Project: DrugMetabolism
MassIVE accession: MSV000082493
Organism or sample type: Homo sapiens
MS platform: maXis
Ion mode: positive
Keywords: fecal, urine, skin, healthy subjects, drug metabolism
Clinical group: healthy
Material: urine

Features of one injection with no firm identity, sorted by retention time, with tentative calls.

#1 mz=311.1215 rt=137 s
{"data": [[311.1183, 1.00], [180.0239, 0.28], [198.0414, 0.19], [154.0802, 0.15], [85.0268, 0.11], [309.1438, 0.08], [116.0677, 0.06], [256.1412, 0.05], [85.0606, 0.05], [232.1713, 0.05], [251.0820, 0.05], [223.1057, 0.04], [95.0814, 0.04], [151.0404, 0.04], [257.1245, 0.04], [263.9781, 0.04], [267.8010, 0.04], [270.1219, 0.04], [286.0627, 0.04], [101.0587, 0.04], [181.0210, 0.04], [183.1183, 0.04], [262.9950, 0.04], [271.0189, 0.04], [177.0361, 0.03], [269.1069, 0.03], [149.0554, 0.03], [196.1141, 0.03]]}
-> Composition C12H20N2NaO6+; not identified further. Another ion of the same compound would help confirm this.

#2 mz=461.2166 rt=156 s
{"data": [[285.1841, 1.00, "C19H25O2+"], [443.2044, 0.42, "C25H31O7+ loss of H2O"], [461.2156, 0.39, "precursor"], [255.0513, 0.29, "C11H11O7+"], [267.1732, 0.25, "C19H23O+"], [229.1181, 0.18], [196.1255, 0.17], [339.0922, 0.16], [349.1230, 0.15, "C18H21O7+"], [286.1873, 0.15], [428.7355, 0.14], [239.1811, 0.13], [321.0817, 0.11], [400.1342, 0.11], [163.0742, 0.11, "C10H11O2+"], [147.1151, 0.10, "C11H15+"], [152.0728, 0.09], [185.1158, 0.09, "C10H17O3+"], [221.1388, 0.09, "C10H21O5+"], [283.0921, 0.09], [348.0841, 0.09], [257.1161, 0.09, "C16H17O3+"], [393.1957, 0.09], [420.1377, 0.09], [340.8700, 0.09], [358.8095, 0.09], [285.1202, 0.08], [239.1546, 0.08]]}
-> Best ion formula, uncertain: C25H33O8+.

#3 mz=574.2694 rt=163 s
{"data": [[204.0852, 1.00], [168.0631, 0.29, "C8H10NO3+"], [186.0756, 0.23, "C8H12NO4+"], [138.0512, 0.23], [126.0525, 0.21], [205.0899, 0.17], [401.1598, 0.07, "C19H29O7S+"], [144.0601, 0.05], [255.2094, 0.04], [574.2710, 0.04, "precursor"], [98.0551, 0.03], [303.1272, 0.03], [167.0679, 0.03], [169.0672, 0.03], [300.1635, 0.02], [163.0572, 0.02], [273.2248, 0.02], [471.0361, 0.02], [139.0572, 0.02], [572.1774, 0.02]]}
-> Best ion formula, uncertain: C27H44NO10S+.
